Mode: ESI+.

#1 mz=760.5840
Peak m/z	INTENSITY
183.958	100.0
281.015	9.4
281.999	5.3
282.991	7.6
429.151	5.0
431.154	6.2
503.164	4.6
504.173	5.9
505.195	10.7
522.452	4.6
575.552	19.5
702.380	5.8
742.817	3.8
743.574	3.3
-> Tentative composition C42H83NO8P+. A better scan would help confirm this. Some main peaks are unassigned, so the spectrum may be mixed. Retention time: 49.2 min.

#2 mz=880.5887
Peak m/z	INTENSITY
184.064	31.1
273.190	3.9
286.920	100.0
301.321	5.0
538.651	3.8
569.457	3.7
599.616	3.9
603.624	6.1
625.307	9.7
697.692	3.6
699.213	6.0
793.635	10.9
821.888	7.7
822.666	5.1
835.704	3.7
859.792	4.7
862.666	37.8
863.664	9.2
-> Ion formula C45H87NO13P+; adduct and structure open. This ion alone may not settle the call. Some main peaks are unassigned, so the spectrum may be mixed. Retention time: 49.3 min.

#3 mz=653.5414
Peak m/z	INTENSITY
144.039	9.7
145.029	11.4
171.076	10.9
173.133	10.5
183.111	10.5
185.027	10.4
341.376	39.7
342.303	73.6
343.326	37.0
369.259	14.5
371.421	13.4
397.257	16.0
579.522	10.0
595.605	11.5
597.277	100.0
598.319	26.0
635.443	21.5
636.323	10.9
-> Low-mass fragments fit 173.133 C13H17+, 171.076 C7H11N2O3+. Retention time: 49.4 min.

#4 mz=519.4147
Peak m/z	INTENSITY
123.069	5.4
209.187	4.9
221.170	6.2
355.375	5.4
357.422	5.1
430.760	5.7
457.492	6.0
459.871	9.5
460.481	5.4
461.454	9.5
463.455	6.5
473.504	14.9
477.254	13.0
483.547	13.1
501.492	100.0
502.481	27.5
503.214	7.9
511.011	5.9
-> Tentative composition C31H55N2O4+. A better scan would help confirm this. Some main peaks are unassigned, so the spectrum may be mixed. Retention time: 49.5 min.

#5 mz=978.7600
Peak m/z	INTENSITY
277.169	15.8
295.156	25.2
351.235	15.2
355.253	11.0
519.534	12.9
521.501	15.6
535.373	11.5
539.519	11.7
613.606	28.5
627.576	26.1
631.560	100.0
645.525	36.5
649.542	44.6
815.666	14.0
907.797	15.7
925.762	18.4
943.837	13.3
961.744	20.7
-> Tentative composition C57H104NO11+. A better scan would help confirm this. Retention time: 49.5 min.

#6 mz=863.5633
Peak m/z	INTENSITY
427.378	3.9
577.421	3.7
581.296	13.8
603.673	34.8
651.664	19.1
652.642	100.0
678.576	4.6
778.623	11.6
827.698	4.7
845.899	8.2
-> Ion formula C45H84O13P+; adduct and structure open. This ion alone may not settle the call. Retention time: 49.5 min.

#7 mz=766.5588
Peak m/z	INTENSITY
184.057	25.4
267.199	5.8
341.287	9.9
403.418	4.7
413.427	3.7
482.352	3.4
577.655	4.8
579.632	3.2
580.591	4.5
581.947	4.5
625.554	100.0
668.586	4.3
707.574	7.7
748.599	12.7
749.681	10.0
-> Tentative composition C40H81NO10P+. Estimated probability 0.66. Retention time: 49.6 min.

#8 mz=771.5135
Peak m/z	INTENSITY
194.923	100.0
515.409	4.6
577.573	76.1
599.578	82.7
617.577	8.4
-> Tentative composition C42H76O10P+. A better scan would help confirm this. Some main peaks are unassigned, so the spectrum may be mixed. Retention time: 49.6 min.

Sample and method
Species: Homo sapiens
Mass spectrometer: LTQ Orbitrap Velos
Treatment: MERS-CoV expressing RFP infection
Method: lipidomics, positive mode
Time: 3 hours
Material: Calu-3 2B4 cells
Title: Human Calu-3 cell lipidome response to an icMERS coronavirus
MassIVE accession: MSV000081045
